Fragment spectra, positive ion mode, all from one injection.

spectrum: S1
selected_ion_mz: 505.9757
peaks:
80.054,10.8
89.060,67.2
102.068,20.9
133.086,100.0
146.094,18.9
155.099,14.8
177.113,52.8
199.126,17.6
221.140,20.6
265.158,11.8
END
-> By mass alone: 89.060 C4H9O2+. Often a marker: 89.060 (polyethylene glycol unit); isomers are possible. Formula: undetermined. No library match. Retention 3.9 min.

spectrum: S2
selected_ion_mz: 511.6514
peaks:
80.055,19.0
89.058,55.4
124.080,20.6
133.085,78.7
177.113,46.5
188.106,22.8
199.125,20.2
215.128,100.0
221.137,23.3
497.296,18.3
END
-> Formula: undetermined. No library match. Retention 3.9 min.

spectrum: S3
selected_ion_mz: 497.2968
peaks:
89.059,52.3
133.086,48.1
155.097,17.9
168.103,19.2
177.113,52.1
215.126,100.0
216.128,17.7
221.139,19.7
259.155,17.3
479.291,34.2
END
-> Best ion formula, uncertain: C23H45O11+. This ion alone may not settle the call. Retention 3.9 min.

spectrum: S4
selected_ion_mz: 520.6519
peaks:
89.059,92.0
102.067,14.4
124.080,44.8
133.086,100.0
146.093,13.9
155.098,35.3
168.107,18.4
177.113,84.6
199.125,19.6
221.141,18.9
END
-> By mass alone: 89.059 C4H9O2+. Often a marker: 89.059 (polyethylene glycol unit); isomers are possible. Formula: undetermined. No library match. Retention 3.9 min.

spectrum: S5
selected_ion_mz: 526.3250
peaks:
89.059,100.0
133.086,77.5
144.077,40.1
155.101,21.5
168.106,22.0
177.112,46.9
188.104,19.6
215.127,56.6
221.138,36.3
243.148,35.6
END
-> Best ion formula, uncertain: C24H48NO11+. A better scan would help confirm this. Retention 4.0 min.

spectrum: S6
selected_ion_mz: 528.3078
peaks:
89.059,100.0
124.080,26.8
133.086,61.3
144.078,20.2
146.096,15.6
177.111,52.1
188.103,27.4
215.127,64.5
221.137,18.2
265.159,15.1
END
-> Best ion formula, uncertain: C27H47NO7P+. The call may need more than this one scan. Retention 4.0 min.

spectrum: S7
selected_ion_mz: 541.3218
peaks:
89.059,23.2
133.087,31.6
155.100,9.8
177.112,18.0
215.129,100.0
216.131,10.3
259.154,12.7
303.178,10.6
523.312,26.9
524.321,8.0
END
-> Precursor loses H2O to 523.312. The ion is C25H49O12+. A better scan would help confirm this. Retention 4.0 min.

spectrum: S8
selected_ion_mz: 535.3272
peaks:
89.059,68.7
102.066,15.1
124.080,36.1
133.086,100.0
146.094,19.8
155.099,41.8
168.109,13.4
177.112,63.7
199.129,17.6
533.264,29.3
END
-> Best ion formula, uncertain: C30H47O8+. A better scan would help confirm this. Retention 4.0 min.

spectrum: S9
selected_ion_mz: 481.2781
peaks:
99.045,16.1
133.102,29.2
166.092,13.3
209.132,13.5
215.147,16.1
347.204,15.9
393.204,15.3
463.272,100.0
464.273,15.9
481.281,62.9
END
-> Best ion formula, uncertain: C26H41O8+. A better scan would help confirm this. Retention 4.0 min.

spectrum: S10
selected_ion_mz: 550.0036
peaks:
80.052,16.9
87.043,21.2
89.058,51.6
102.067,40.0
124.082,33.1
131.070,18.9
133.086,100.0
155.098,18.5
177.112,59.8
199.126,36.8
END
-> Formula: undetermined. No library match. Retention 4.0 min.

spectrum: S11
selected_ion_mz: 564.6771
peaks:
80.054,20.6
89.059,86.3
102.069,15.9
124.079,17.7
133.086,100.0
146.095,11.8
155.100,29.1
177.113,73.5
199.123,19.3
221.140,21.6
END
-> By mass alone: 89.059 C4H9O2+. Often a marker: 89.059 (polyethylene glycol unit); isomers are possible. Formula: undetermined. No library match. Retention 4.0 min.

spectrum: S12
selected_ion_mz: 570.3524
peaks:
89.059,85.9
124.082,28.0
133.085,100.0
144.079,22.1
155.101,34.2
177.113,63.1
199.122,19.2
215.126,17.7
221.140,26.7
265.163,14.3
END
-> By mass alone: 89.059 C4H9O2+. Often a marker: 89.059 (polyethylene glycol unit); isomers are possible. Formula: undetermined. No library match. Retention 4.0 min.

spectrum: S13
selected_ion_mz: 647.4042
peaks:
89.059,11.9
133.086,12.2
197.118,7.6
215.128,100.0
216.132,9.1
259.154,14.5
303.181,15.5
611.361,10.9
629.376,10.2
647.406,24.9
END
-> By mass alone: 89.059 C4H9O2+. Formula: undetermined. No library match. Retention 4.0 min.

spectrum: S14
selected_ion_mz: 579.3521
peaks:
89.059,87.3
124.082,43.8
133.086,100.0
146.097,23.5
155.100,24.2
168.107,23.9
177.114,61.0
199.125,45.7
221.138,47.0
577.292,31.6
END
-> Best ion formula, uncertain: C32H51O9+. A better scan would help confirm this. Retention 4.0 min.

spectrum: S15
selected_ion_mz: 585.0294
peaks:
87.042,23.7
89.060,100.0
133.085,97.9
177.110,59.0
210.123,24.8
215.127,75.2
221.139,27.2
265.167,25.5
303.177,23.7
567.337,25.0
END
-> By mass alone: 89.060 C4H9O2+. Often a marker: 89.060 (polyethylene glycol unit); isomers are possible. Formula: undetermined. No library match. Retention 4.0 min.

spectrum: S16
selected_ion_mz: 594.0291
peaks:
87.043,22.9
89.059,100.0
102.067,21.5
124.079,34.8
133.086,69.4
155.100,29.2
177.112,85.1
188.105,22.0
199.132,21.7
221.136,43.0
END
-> By mass alone: 89.059 C4H9O2+. Often a marker: 89.059 (polyethylene glycol unit); isomers are possible. Formula: undetermined. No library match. Retention 4.1 min.

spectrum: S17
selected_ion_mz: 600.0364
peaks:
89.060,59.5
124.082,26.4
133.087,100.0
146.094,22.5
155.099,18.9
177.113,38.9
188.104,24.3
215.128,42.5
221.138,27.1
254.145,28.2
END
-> By mass alone: 89.060 C4H9O2+. Often a marker: 89.060 (polyethylene glycol unit); isomers are possible. Formula: undetermined. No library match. Retention 4.1 min.

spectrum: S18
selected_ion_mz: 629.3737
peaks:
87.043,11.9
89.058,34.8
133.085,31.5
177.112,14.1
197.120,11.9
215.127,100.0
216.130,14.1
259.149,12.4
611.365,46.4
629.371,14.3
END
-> Likely formula C29H56O14 ([M+H]+, ion C29H57O14+). A better scan would help confirm this. Retention 4.1 min.
Structure candidates for C29H56O14 [M+H]+, most likely first: C#CCOCCOCCOCCOCCOCCOCCOCCOCCOCCOCCOCCOCCOCCO 31%; none of these 69%

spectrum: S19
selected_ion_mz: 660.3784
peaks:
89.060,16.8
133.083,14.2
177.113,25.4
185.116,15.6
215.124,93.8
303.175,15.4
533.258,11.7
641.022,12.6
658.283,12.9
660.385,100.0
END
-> By mass alone: 89.060 C4H9O2+. Often a marker: 89.060 (polyethylene glycol unit); isomers are possible. Formula: undetermined. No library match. Retention 4.1 min.

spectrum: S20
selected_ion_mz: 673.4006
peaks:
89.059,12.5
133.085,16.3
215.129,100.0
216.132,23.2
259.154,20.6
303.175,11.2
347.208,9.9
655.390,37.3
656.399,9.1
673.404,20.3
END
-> Precursor loses H2O to 655.390. Likely formula C31H60O15 ([M+H]+, ion C31H61O15+). Retention 4.1 min.

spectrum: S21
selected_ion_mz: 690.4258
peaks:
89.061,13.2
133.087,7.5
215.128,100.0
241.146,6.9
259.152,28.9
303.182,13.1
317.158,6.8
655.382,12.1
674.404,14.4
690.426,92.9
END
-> Likely formula C31H60O15 ([M+NH4]+, ion C31H64NO15+). A better scan would help confirm this. Retention 4.1 min.
Structure candidates for C31H60O15 [M+NH4]+, most likely first: O=C(O)CCCCCCCC(=O)OCCOCCOCCOCCOCCOCCOCCOCCOCCOCCOCCO (in silico) 16%; none of these 84%

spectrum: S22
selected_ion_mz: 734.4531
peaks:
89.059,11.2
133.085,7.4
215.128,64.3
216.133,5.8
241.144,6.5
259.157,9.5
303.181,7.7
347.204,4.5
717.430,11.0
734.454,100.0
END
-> Likely formula C33H64O16 ([M+NH4]+, ion C33H68NO16+). Retention 4.1 min.

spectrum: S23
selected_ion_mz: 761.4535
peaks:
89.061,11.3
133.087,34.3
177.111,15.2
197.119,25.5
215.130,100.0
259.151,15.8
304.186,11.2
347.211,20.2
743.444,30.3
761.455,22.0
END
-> Precursor loses H2O to 743.444. The ion is C35H69O17+. A better scan would help confirm this. Much of the strong signal is not assigned to this ion. Retention 4.2 min.

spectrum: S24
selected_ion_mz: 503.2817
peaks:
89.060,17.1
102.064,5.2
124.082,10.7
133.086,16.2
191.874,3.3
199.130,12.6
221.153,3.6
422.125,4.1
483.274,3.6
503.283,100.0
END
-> Best ion formula, uncertain: C23H44NaO10+. This ion alone may not settle the call. Retention 4.2 min.

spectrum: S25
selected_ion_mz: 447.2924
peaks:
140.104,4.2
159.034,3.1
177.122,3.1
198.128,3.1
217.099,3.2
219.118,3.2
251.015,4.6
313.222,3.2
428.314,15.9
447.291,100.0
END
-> Best ion formula, uncertain: C21H44NaO8+. This ion alone may not settle the call. Retention 4.2 min.

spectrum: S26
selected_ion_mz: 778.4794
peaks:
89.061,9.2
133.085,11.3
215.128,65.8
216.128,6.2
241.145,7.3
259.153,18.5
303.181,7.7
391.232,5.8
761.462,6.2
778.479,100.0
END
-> Likely formula C35H68O17 ([M+NH4]+, ion C35H72NO17+). A better scan would help confirm this. Retention 4.2 min.
Structure candidates for C35H68O17 [M+NH4]+, most likely first: O=C(O)CCCCCCCC(=O)OCCOCCOCCOCCOCCOCCOCCOCCOCCOCCOCCOCCOCCO (in silico) 18%; none of these 82%

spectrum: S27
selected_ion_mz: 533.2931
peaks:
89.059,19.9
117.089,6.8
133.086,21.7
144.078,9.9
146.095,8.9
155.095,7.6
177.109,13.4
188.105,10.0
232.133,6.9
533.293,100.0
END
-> Best ion formula, uncertain: C26H45O11+. A better scan would help confirm this. Retention 4.2 min.

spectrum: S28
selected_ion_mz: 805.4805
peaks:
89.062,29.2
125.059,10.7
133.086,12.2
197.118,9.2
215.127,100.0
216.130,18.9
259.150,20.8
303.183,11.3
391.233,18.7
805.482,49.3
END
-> Best ion formula, uncertain: C37H73O18+. This ion alone may not settle the call. Retention 4.2 min.

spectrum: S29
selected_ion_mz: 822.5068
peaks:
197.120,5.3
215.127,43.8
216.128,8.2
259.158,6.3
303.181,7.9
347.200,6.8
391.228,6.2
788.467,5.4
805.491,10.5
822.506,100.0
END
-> Likely formula C37H72O18 ([M+NH4]+, ion C37H76NO18+). A better scan would help confirm this. Retention 4.2 min.
Structure candidates for C37H72O18 [M+NH4]+, most likely first: O=C(O)CCCCCCCC(=O)OCCOCCOCCOCCOCCOCCOCCOCCOCCOCCOCCOCCOCCOCCO (in silico) 16%; none of these 84%

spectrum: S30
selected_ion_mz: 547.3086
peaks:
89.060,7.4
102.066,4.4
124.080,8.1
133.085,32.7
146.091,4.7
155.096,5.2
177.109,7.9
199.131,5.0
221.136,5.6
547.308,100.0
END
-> Best ion formula, uncertain: C27H47O11+. A better scan would help confirm this. Retention 4.2 min.

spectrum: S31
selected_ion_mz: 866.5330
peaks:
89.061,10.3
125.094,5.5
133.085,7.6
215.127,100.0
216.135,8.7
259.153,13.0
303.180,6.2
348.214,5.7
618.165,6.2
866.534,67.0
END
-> Likely formula C39H76O19 ([M+NH4]+, ion C39H80NO19+). A better scan would help confirm this. Retention 4.2 min.
Structure candidates for C39H76O19 [M+NH4]+, most likely first: O=C(O)CCCCCCCC(=O)OCCOCCOCCOCCOCCOCCOCCOCCOCCOCCOCCOCCOCCOCCOCCO (in silico) 17%; none of these 83%

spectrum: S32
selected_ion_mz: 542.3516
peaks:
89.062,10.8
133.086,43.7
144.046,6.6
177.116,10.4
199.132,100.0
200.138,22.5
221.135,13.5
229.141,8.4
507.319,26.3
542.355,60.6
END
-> Best ion formula, uncertain: C25H52NO11+. A better scan would help confirm this. Retention 4.2 min.

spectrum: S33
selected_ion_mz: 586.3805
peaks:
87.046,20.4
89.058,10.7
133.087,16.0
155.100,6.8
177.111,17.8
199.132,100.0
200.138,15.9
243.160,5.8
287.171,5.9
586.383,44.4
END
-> Likely formula C27H52O12 ([M+NH4]+, ion C27H56NO12+). A better scan would help confirm this. Retention 4.2 min.

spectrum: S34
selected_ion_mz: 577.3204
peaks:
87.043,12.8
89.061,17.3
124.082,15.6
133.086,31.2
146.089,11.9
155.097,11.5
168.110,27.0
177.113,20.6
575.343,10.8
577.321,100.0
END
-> Best ion formula, uncertain: C28H49O12+. A better scan would help confirm this. Retention 4.2 min.

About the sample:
Organism or sample type: Homo sapiens
Instrument: maXis
Study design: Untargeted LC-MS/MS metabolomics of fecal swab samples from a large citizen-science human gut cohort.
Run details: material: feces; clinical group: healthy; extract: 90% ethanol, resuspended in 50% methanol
Dataset: AmericanGut3K dataset
Tags: Fecal
